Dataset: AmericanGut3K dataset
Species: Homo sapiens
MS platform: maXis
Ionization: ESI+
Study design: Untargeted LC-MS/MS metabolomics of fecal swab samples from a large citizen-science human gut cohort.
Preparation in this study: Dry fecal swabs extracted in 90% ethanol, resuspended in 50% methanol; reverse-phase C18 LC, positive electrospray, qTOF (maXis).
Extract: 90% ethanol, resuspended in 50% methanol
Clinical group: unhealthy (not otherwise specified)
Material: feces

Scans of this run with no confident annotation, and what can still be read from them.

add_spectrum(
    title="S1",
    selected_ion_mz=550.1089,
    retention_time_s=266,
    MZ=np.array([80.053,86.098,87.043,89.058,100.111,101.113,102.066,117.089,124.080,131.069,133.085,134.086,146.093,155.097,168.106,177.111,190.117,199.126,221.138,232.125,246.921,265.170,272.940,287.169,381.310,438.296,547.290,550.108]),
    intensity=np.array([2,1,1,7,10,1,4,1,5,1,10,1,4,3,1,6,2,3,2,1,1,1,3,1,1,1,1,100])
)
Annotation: By mass alone: 100.111 C6H14N+, 89.058 C4H9O2+, 87.043 C4H7O2+. Possible markers: 89.058 (polyethylene glycol unit).

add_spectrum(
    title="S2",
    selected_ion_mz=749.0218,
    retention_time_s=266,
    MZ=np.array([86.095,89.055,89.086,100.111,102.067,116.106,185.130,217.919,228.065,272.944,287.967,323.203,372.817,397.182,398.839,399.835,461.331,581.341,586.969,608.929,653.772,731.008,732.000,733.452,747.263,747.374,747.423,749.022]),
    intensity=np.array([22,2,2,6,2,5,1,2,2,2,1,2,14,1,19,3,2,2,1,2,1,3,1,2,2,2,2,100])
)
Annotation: Neutral losses: H2O to 731.008. By mass alone: 100.111 C6H14N+, 86.095 C5H12N+. Possible markers: 86.095 (leucine or isoleucine immonium).

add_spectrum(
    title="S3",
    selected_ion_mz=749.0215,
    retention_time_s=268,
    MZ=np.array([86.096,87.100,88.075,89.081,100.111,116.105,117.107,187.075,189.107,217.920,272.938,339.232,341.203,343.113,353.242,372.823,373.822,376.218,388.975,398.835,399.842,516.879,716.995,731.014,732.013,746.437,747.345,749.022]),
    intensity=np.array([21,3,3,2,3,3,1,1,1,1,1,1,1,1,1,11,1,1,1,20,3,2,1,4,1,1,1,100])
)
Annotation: By mass alone: 100.111 C6H14N+, 88.075 C4H10NO+, 86.096 C5H12N+. Possible markers: 86.096 (leucine or isoleucine immonium).

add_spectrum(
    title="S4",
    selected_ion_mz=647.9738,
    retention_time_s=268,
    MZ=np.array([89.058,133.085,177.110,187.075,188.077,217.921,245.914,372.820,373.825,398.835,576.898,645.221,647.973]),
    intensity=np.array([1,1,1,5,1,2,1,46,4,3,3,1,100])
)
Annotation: Reads as inorganic or metal-containing ion. Confidence 0.80.

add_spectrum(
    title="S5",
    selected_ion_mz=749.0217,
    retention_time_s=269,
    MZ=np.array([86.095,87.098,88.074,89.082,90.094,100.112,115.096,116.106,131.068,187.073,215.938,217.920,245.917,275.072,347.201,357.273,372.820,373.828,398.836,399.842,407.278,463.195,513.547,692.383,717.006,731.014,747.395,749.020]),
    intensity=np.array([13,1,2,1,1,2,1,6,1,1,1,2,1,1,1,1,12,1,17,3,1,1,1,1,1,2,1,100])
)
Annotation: By mass alone: 100.112 C6H14N+, 88.074 C4H10NO+, 86.095 C5H12N+. Possible markers: 86.095 (leucine or isoleucine immonium).

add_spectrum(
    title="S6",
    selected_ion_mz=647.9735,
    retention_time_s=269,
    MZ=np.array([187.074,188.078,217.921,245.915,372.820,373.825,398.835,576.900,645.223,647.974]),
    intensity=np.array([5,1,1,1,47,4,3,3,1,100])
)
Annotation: Reads as inorganic or metal-containing ion. Confidence 0.80.

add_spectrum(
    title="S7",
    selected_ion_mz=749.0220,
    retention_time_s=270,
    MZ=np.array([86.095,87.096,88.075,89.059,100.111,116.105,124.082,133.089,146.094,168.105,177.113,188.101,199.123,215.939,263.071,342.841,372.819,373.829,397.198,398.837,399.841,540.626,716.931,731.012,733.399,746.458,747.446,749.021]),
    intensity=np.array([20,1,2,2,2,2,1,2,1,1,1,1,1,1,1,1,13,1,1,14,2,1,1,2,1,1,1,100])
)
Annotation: By mass alone: 100.111 C6H14N+, 89.059 C4H9O2+, 88.075 C4H10NO+, 86.095 C5H12N+. Possible markers: 86.095 (leucine or isoleucine immonium).

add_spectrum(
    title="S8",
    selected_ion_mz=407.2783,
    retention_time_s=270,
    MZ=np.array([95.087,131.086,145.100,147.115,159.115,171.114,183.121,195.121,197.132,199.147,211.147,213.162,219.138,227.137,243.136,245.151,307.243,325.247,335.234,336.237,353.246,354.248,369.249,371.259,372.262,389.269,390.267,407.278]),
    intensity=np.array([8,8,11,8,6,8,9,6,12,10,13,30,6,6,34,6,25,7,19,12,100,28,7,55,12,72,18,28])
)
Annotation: The ion is C24H39O5+. This scan alone may not settle the call.

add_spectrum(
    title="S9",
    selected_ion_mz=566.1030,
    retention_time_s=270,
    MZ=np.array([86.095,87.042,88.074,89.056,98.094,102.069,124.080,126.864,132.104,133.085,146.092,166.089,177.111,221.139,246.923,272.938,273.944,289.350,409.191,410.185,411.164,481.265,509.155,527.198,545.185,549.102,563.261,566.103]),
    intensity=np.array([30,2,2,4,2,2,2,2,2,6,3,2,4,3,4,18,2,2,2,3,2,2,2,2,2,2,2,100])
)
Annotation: By mass alone: 87.042 C4H7O2+, 86.095 C5H12N+. Possible markers: 86.095 (leucine or isoleucine immonium).

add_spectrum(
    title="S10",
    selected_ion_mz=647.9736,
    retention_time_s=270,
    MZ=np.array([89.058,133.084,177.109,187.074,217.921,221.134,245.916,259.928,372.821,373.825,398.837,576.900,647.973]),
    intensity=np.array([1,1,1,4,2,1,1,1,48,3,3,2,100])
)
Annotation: Reads as inorganic or metal-containing ion. Confidence 0.80.

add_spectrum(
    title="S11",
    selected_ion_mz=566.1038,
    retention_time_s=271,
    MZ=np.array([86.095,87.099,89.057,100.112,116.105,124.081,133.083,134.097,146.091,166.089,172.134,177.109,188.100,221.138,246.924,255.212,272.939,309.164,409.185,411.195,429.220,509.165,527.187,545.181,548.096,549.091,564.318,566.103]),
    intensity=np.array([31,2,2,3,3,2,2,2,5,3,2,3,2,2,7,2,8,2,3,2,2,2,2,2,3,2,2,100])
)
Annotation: By mass alone: 100.112 C6H14N+, 86.095 C5H12N+. Possible markers: 86.095 (leucine or isoleucine immonium). Ranked ion formulas (unconfirmed): C28H26BrFN3O4+ 0.24.

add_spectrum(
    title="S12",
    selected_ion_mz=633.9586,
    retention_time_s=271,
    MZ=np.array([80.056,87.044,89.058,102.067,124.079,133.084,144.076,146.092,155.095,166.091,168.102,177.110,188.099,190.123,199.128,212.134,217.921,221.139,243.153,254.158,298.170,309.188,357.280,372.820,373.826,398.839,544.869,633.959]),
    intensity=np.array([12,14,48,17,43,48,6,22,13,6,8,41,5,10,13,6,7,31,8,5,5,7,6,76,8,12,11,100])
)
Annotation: By mass alone: 89.058 C4H9O2+, 87.044 C4H7O2+. Possible markers: 89.058 (polyethylene glycol unit).

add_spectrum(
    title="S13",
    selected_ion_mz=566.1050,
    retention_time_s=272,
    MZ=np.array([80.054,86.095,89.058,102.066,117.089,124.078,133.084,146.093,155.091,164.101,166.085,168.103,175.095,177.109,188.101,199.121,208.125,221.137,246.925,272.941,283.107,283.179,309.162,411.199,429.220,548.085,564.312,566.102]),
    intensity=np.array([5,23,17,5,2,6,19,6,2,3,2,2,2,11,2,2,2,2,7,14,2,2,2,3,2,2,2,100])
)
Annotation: By mass alone: 89.058 C4H9O2+, 86.095 C5H12N+. Possible markers: 89.058 (polyethylene glycol unit), 86.095 (leucine or isoleucine immonium).

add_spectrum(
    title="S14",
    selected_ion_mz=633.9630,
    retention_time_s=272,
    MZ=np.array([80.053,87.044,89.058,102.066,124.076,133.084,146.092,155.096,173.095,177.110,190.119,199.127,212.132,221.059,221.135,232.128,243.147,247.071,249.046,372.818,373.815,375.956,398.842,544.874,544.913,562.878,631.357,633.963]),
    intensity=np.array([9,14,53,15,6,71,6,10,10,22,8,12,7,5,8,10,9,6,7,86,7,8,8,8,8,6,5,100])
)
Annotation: By mass alone: 124.076 C7H10NO+, 89.058 C4H9O2+, 87.044 C4H7O2+. Possible markers: 89.058 (polyethylene glycol unit).

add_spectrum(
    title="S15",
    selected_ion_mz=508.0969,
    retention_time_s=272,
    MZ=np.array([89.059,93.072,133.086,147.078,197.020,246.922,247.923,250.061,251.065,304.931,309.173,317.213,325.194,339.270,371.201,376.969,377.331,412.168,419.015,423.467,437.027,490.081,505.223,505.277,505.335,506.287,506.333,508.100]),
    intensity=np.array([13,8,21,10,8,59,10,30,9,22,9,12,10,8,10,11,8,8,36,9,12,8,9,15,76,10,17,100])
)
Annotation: Neutral losses: H2O to 490.081. By mass alone: 133.086 C6H13O3+, 89.059 C4H9O2+. Possible markers: 133.086 (polyethylene glycol unit), 89.059 (polyethylene glycol unit).

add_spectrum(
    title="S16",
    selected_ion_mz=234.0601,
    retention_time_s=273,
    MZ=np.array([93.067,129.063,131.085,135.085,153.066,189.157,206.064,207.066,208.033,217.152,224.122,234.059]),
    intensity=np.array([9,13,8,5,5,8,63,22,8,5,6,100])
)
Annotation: Neutral losses: CO to 206.064.

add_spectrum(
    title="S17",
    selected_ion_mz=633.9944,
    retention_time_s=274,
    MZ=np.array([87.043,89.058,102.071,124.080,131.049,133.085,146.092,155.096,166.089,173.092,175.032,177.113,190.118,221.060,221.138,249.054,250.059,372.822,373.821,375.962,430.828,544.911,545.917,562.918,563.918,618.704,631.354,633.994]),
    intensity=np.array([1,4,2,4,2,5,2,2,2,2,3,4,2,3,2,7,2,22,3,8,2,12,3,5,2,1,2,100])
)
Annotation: By mass alone: 89.058 C4H9O2+, 87.043 C4H7O2+. Possible markers: 89.058 (polyethylene glycol unit).

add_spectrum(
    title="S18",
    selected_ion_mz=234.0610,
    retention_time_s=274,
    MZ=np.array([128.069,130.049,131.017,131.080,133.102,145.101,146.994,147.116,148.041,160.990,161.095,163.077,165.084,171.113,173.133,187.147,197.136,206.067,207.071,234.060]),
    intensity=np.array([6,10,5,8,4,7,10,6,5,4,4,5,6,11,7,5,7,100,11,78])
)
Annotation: By mass alone: 130.049 C5H8NO3+.

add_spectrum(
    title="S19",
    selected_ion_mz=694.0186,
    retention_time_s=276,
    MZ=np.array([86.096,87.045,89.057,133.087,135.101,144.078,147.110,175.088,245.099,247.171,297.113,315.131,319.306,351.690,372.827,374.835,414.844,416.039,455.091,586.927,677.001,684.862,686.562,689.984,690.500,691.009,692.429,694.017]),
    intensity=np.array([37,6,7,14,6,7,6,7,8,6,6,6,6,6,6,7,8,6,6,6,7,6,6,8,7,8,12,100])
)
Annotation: By mass alone: 135.101 C6H15O3+, 86.096 C5H12N+. Possible markers: 86.096 (leucine or isoleucine immonium).
